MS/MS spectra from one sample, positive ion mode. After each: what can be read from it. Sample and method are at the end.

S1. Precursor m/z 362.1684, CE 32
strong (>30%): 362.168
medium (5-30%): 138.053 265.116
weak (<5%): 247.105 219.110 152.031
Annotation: [M+Na]+ of C16H25N3O5; a weak lead is CC(C)CC(NC(=O)C1CCC(=O)N1)C(=O)N1CCCC1C(=O)O or something close to it. (p = 0.50). Retention time: 472 s.
Peaks: 138.053 C5H9NNaO2+; 152.031 C5H7NNaO3+; 219.110 C10H16N2NaO2+; 247.105 C11H16N2NaO3+; 265.116 C11H18N2NaO4+; 362.168 C16H25N3NaO5+ (precursor)
Ranked candidates for C16H25N3O5 [M+Na]+: CCC(C)C(NC(=O)C1CCC(=O)N1)C(=O)N1CCCC1C(=O)O: 0.29; CC(C)CC(NC(=O)C1CCC(=O)N1)C(=O)N1CCCC1C(=O)O: 0.26; none of these: 0.45

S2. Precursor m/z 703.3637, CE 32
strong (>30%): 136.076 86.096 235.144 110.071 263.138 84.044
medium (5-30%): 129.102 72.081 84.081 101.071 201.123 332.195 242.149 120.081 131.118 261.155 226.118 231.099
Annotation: By mass alone: 136.076 C8H10NO+, 131.118 C6H15N2O+, 129.102 C6H13N2O+, 120.081 C8H10N+, 110.071 C5H8N3+, 101.071 C4H9N2O+, 86.096 C5H12N+, 84.081 C5H10N+, 84.044 C4H6NO+, 72.081 C4H10N+. The spectrum may be mixed. Retention time: 476 s.

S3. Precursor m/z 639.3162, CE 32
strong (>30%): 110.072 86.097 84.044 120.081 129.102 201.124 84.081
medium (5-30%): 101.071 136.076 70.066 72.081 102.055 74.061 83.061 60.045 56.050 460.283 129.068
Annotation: By mass alone: 136.076 C8H10NO+, 129.102 C6H13N2O+, 120.081 C8H10N+, 110.072 C5H8N3+, 102.055 C4H8NO2+, 101.071 C4H9N2O+, 86.097 C5H12N+, 84.081 C5H10N+, 84.044 C4H6NO+, 83.061 C4H7N2+, 74.061 C3H8NO+, 72.081 C4H10N+, 70.066 C4H8N+, 60.045 C2H6NO+, 56.050 C3H6N+. The spectrum may be mixed. Retention time: 475 s.

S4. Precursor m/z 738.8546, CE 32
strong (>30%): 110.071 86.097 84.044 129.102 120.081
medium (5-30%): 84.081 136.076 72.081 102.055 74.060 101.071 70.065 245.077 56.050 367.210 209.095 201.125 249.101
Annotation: By mass alone: 136.076 C8H10NO+, 129.102 C6H13N2O+, 120.081 C8H10N+, 110.071 C5H8N3+, 102.055 C4H8NO2+, 101.071 C4H9N2O+, 86.097 C5H12N+, 84.081 C5H10N+, 84.044 C4H6NO+, 74.060 C3H8NO+, 72.081 C4H10N+, 70.065 C4H8N+, 56.050 C3H6N+. The spectrum may be mixed. Retention time: 475 s.

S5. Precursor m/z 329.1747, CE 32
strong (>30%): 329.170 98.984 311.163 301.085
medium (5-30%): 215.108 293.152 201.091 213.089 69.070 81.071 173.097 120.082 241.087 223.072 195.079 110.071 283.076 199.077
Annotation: Precursor loses H2O to 311.163. By mass alone: 110.071 C5H8N3+, 69.070 C5H9+. Retention time: 476 s.

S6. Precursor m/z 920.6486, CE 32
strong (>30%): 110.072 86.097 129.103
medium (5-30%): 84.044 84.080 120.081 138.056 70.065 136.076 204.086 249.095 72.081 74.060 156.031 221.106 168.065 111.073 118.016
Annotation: By mass alone: 138.056 C7H8NO2+, 136.076 C8H10NO+, 129.103 C6H13N2O+, 120.081 C8H10N+, 110.072 C5H8N3+, 86.097 C5H12N+, 84.080 C5H10N+, 84.044 C4H6NO+, 74.060 C3H8NO+, 72.081 C4H10N+, 70.065 C4H8N+. The spectrum may be mixed. Retention time: 472 s.

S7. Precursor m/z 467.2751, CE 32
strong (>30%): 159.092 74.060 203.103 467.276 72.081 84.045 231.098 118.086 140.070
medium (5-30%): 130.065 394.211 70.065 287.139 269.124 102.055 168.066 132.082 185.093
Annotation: By mass alone: 168.066 C8H10NO3+, 140.070 C7H10NO2+, 130.065 C9H8N+, 118.086 C5H12NO2+, 102.055 C4H8NO2+, 84.045 C4H6NO+, 74.060 C3H8NO+, 72.081 C4H10N+, 70.065 C4H8N+. The spectrum may be mixed. Retention time: 476 s.

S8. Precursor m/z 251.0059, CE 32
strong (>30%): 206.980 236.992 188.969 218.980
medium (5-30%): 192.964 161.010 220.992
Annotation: Likely inorganic or metal-containing ion. (p = 0.80) The spectrum may be mixed. Retention time: 475 s.

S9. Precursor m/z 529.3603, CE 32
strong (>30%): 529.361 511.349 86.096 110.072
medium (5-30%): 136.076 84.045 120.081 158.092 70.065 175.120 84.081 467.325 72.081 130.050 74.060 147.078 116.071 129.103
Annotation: Tentative composition C26H49N4O7+. (p = 0.63). Retention time: 476 s.
Peaks: 70.065 C4H8N+; 72.081 C4H10N+; 74.060 C3H8NO+; 84.045 C4H6NO+; 84.081 C5H10N+; 86.096 C5H12N+; 110.072 C5H8N3+; 116.071 C5H10NO2+; 120.081 C8H10N+; 129.103 C6H13N2O+; 130.050 C5H8NO3+; 136.076 C8H10NO+; 158.092 C6H12N3O2+; 175.120 C6H15N4O2+; 511.349 C26H47N4O6+; 529.361 C26H49N4O7+ (precursor)

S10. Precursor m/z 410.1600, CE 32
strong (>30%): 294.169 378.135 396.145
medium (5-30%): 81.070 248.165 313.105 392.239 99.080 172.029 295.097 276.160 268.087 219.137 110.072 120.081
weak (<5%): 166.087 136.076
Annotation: By mass alone: 120.081 C8H10N+, 110.072 C5H8N3+, 99.080 C6H11O+, 81.070 C6H9+. The spectrum may be mixed. Retention time: 476 s.

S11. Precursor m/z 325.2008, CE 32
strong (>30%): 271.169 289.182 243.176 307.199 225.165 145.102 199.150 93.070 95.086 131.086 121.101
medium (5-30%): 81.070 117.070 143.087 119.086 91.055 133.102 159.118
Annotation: Precursor loses 3 H2O to 271.169. By mass alone: 145.102 C11H13+, 133.102 C10H13+, 121.101 C9H13+, 119.086 C9H11+, 117.070 C9H9+, 95.086 C7H11+, 93.070 C7H9+, 91.055 C7H7+, 81.070 C6H9+. Retention time: 474 s.

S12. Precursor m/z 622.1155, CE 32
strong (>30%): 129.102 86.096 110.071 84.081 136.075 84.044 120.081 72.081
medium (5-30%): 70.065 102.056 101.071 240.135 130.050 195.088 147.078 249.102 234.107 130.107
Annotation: By mass alone: 136.075 C8H10NO+, 130.050 C5H8NO3+, 129.102 C6H13N2O+, 120.081 C8H10N+, 110.071 C5H8N3+, 102.056 C4H8NO2+, 101.071 C4H9N2O+, 86.096 C5H12N+, 84.081 C5H10N+, 84.044 C4H6NO+, 72.081 C4H10N+, 70.065 C4H8N+. Retention time: 472 s.

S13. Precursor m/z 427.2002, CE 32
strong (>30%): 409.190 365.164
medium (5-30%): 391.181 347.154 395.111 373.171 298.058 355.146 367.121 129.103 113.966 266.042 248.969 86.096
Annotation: Precursor loses H2O to 409.190. Candidate ion formulas, none certain: C27H27N2O3+, score 0.22. Retention time: 474 s.

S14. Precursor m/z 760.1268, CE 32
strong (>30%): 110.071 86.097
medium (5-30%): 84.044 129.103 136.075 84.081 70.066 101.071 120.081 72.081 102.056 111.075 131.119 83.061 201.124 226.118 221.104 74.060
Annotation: By mass alone: 120.081 C8H10N+, 110.071 C5H8N3+, 101.071 C4H9N2O+, 86.097 C5H12N+, 84.081 C5H10N+, 84.044 C4H6NO+, 83.061 C4H7N2+, 74.060 C3H8NO+, 72.081 C4H10N+, 70.066 C4H8N+. The spectrum may be mixed. Retention time: 475 s.

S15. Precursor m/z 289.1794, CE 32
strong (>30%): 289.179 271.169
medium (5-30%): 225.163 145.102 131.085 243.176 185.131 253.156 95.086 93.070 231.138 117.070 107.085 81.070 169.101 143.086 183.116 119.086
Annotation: Tentative composition C18H25O3+. (p = 0.87). Retention time: 474 s.
Peaks: 81.070 C6H9+; 93.070 C7H9+; 95.086 C7H11+; 107.085 C8H11+; 117.070 C9H9+; 119.086 C9H11+; 131.085 C10H11+; 143.086 C11H11+; 145.102 C11H13+; 169.101 C13H13+; 183.116 C14H15+; 225.163 C17H21+; 231.138 C15H19O2+; 271.169 C18H23O2+; 289.179 C18H25O3+ (precursor)

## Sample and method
Acquired on: Thermo Q Exactive HF-X Orbitrap
Study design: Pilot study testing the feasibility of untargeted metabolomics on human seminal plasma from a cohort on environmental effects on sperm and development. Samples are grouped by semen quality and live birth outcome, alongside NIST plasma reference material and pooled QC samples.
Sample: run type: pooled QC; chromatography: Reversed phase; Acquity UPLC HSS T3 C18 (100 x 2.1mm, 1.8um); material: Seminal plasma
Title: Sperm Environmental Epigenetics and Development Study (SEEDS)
